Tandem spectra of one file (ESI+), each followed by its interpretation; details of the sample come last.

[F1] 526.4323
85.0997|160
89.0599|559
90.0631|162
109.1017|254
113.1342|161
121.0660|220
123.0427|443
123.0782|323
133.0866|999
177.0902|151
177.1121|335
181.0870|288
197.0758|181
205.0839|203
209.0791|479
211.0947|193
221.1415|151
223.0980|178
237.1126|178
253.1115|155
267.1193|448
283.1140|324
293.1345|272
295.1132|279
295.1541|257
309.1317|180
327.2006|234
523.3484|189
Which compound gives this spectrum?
Ion formula probably C27H60NO8+. It comes off at 7.8 min.

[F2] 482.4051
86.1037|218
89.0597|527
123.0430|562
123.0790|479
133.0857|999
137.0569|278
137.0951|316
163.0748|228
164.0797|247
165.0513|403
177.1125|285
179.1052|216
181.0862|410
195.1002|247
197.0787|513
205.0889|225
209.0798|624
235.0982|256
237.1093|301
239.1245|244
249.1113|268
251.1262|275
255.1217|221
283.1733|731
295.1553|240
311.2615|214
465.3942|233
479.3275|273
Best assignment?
Ion formula probably C25H56NO7+. The call may need more than this one scan. It comes off at 7.8 min.

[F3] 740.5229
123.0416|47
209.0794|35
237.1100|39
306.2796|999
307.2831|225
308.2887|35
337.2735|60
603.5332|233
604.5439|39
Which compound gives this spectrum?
C41H75NO8P+; most likely C41H74NO8P as [M+H]+. No structure assigned. This scan alone may not settle the call. Estimated probability 0.90. It comes off at 8.0 min.
Fragment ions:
- m/z 306.2796 C20H36NO+
- m/z 337.2735 C21H37O3+

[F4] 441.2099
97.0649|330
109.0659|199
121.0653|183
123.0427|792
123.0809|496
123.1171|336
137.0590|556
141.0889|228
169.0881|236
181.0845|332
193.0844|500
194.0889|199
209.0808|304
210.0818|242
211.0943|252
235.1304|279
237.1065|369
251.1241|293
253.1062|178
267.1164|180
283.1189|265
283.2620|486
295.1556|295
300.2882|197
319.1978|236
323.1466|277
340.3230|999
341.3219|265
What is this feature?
By mass alone: 123.1171 C9H15+, 121.0653 C8H9O+, 109.0659 C7H9O+, 97.0649 C6H9O+. It comes off at 8.0 min.

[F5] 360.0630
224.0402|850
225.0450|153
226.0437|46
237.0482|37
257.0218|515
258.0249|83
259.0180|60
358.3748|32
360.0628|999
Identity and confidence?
Ion formula probably C20H14N3S2+. Estimated probability 0.58. It comes off at 8.0 min.
Fragment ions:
- m/z 224.0402 C13H8N2S+•
- m/z 237.0482 C14H9N2S+
- m/z 257.0218 C13H9N2S2+
- m/z 360.0628 C20H14N3S2+ (precursor)

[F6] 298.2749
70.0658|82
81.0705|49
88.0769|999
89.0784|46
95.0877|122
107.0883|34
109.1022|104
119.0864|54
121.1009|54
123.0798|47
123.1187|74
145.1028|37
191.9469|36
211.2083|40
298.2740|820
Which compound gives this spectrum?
By mass alone: 109.1022 C8H13+, 70.0658 C4H8N+. It comes off at 8.1 min.

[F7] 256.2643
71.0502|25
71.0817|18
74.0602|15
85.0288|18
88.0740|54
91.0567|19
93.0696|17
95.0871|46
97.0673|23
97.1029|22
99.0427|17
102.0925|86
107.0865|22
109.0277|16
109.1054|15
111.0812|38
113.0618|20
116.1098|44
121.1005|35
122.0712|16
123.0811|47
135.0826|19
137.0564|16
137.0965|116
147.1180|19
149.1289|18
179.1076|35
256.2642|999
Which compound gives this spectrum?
Ion formula C16H34NO+; adduct and structure open. This scan alone may not settle the call. It comes off at 8.3 min.

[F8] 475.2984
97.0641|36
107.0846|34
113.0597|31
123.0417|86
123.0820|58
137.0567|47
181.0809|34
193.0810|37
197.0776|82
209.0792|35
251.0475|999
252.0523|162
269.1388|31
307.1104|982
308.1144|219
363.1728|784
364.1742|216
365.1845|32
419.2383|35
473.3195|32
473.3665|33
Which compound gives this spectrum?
C28H44O4P+; most likely C28H43O4P as [M+H]+. No structure assigned. Estimated probability 0.87. It comes off at 8.3 min.
Fragment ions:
- m/z 251.0475 C12H12O4P+
- m/z 307.1104 C16H20O4P+
- m/z 363.1728 C20H28O4P+
Possible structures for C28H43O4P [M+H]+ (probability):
- bis(2,4-ditert-butylphenyl) hydrogen phosphate, CC(C)(C)c1ccc(OP(=O)(O)Oc2ccc(C(C)(C)C)cc2C(C)(C)C)c(C(C)(C)C)c1: 0.30
- bis(2,6-ditert-butylphenyl) hydrogen phosphate, CC(C)(C)c1cccc(C(C)(C)C)c1OP(=O)(O)Oc1c(C(C)(C)C)cccc1C(C)(C)C: 0.07
- CC(C)(C)CC(C)(C)c1ccc(OP(=O)(O)Oc2ccc(C(C)(C)CC(C)(C)C)cc2)cc1: 0.04
- bis(3,5-ditert-butylphenyl) hydrogen phosphate, CC(C)(C)c1cc(OP(=O)(O)Oc2cc(C(C)(C)C)cc(C(C)(C)C)c2)cc(C(C)(C)C)c1: 0.03
- other: 0.56

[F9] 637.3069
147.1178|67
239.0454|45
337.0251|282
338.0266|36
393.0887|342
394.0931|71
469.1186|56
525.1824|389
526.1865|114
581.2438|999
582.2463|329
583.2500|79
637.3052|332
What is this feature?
Ion formula probably C33H51O8P2+. Estimated probability 0.58. It comes off at 8.7 min.
Fragment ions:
- m/z 147.1178 C11H15+
- m/z 239.0454 C4H17O7P2+
- m/z 337.0251 C11H15O8P2+
- m/z 393.0887 C15H23O8P2+
- m/z 469.1186 C21H27O8P2+
- m/z 525.1824 C25H35O8P2+
- m/z 581.2438 C29H43O8P2+
- m/z 637.3052 C33H51O8P2+ (precursor)
Possible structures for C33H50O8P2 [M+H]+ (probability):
- CC(C)(C)c1ccc(OP2(=O)OCC3(CO2)COP(=O)(Oc2ccc(C(C)(C)C)cc2C(C)(C)C)OC3)c(C(C)(C)C)c1: 0.47
- other: 0.53

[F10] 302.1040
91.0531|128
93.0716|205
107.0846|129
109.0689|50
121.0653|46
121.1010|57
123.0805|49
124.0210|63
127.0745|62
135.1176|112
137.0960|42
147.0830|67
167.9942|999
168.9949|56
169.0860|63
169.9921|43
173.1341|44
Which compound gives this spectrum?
By mass alone: 121.1010 C9H13+. It comes off at 8.7 min.

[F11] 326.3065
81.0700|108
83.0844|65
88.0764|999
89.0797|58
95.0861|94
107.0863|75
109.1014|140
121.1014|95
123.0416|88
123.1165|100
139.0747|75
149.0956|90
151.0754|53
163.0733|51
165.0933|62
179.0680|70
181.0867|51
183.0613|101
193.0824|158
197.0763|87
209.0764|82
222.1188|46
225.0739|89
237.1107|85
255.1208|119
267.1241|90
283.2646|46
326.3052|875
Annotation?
C20H40NO2+; most likely C20H39NO2 as [M+H]+. No structure assigned. Estimated probability 0.75. It comes off at 8.8 min.
Fragment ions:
- m/z 81.0700 C6H9+
- m/z 88.0764 C4H10NO+
- m/z 95.0861 C7H11+
- m/z 107.0863 C8H11+
- m/z 109.1014 C8H13+
- m/z 121.1014 C9H13+
- m/z 123.1165 C9H15+
- m/z 149.0956 C10H13O+
- m/z 283.2646 C18H35O2+
- m/z 326.3052 C20H40NO2+ (precursor)

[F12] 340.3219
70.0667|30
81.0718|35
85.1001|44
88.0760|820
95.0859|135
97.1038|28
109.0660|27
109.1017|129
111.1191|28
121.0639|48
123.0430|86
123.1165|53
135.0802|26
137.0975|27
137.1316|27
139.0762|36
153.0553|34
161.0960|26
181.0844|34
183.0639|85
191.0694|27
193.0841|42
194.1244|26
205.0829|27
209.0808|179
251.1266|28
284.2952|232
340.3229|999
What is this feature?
Ion formula probably C21H42NO2+. The call may need more than this one scan. Estimated probability 0.53. It comes off at 9.1 min.
Fragment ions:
- m/z 88.0760 C4H10NO+
- m/z 95.0859 C7H11+
- m/z 109.1017 C8H13+
- m/z 123.1165 C9H15+
- m/z 139.0762 C8H11O2+
- m/z 284.2952 C18H38NO+
- m/z 340.3229 C21H42NO2+ (precursor)
Possible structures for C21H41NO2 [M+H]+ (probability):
- 1-morpholin-4-ylheptadecan-1-one, CCCCCCCCCCCCCCCCC(=O)N1CCOCC1: 0.13
- other: 0.87

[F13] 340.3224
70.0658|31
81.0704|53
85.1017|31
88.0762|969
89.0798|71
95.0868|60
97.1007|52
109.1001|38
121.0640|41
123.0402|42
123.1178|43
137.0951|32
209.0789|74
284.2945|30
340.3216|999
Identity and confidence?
Ranked ion formulas (unconfirmed): C21H42NO2+ (score 0.66, explains 47%). Top candidate: [M+H]+ of C21H41NO2. Assuming C21H42NO2+: assigned ions: 123.1178 C9H15+, 97.1007 C7H13+, 95.0868 C7H11+, 88.0762 C4H10NO+, 81.0704 C6H9+. It comes off at 9.2 min.

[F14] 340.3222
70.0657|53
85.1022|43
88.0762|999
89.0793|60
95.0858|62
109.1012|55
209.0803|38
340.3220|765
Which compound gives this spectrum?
C21H42NO2+; most likely C21H41NO2 as [M+H]+. No structure assigned. Estimated probability 0.80. It comes off at 9.3 min.
Fragment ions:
- m/z 70.0657 C4H8N+
- m/z 85.1022 C6H13+
- m/z 88.0762 C4H10NO+
- m/z 95.0858 C7H11+
- m/z 109.1012 C8H13+
- m/z 340.3220 C21H42NO2+ (precursor)
Possible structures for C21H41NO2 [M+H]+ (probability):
- 1-morpholin-4-ylheptadecan-1-one, CCCCCCCCCCCCCCCCC(=O)N1CCOCC1: 0.28
- other: 0.72

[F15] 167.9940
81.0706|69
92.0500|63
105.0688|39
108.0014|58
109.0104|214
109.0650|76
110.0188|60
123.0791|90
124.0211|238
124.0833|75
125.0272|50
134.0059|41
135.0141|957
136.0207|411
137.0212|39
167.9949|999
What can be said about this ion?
[M+H]+ of C7H5NS2; probably 2-Mercaptobenzothiazole, Sc1nc2ccccc2s1 or a near isomer. Estimated probability 0.74. It comes off at 9.4 min.
Fragment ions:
- m/z 92.0500 C6H6N+
- m/z 109.0104 C6H5S+
- m/z 124.0211 C6H6NS+
- m/z 134.0059 C7H4NS+
- m/z 135.0141 C7H5NS+•
- m/z 167.9949 C7H6NS2+ (precursor)
Possible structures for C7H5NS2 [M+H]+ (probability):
- 2-Mercaptobenzothiazole, Sc1nc2ccccc2s1: 0.46
- other: 0.54

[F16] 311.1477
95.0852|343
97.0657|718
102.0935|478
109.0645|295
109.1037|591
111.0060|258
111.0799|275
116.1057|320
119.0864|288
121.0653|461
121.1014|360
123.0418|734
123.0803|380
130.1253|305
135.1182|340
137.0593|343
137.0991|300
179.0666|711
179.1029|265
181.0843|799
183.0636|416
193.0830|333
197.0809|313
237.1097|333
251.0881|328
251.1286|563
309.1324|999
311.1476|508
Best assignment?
By mass alone: 121.1014 C9H13+, 121.0653 C8H9O+, 119.0864 C9H11+, 97.0657 C6H9O+, 95.0852 C7H11+. It comes off at 9.5 min.

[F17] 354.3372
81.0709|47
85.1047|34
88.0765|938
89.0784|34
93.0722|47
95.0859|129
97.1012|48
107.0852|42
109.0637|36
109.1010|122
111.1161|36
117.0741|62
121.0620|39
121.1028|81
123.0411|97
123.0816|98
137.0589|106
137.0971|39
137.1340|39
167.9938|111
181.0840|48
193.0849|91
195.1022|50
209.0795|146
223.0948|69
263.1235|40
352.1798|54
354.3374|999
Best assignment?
C22H44NO2+; most likely C22H43NO2 as [M+H]+. No structure assigned. This scan alone may not settle the call. Estimated probability 0.75. It comes off at 9.5 min.
Fragment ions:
- m/z 81.0709 C6H9+
- m/z 88.0765 C4H10NO+
- m/z 95.0859 C7H11+
- m/z 97.1012 C7H13+
- m/z 107.0852 C8H11+
- m/z 109.1010 C8H13+
- m/z 137.0971 C9H13O+
- m/z 354.3374 C22H44NO2+ (precursor)

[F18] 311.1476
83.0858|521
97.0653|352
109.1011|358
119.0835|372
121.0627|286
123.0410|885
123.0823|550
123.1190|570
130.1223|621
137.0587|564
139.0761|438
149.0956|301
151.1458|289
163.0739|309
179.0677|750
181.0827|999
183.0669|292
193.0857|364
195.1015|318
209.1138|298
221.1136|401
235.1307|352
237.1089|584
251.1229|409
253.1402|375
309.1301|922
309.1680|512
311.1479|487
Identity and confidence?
Ion formula probably C14H24NaO6+. The call may need more than this one scan. It comes off at 9.5 min.

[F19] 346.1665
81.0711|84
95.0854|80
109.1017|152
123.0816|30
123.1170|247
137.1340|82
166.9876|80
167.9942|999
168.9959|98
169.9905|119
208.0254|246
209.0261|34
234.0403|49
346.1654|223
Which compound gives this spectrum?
Ion formula probably C19H24NO5+. The call may need more than this one scan. Estimated probability 0.69. It comes off at 9.6 min.
Fragment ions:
- m/z 81.0711 C6H9+
- m/z 95.0854 C7H11+
- m/z 109.1017 C8H13+
- m/z 123.1170 C9H15+
- m/z 208.0254 C9H6NO5+
- m/z 234.0403 C11H8NO5+
- m/z 346.1654 C19H24NO5+ (precursor)

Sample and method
Source given for the study: food metagenome
MS platform: maXis
Study design: Untargeted metabolomics of food samples from an Amazonian community along an urbanization gradient, compared with foods from a New York setting. Foods were extracted in ethanol and profiled by LC-MS/MS; no intervention design.
Preparation in this study: Ethanol extraction; C18 reversed-phase UHPLC; Bruker maXis Impact QTOF, positive polarity, LC-MS and LC-MS/MS.
Method: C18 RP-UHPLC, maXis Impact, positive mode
Setting: Amazon food
Food: Cheese pastry
Material: food
Extract: ethanol
Study: UrbanizationGradient Foods
Keywords: food, amazon
MassIVE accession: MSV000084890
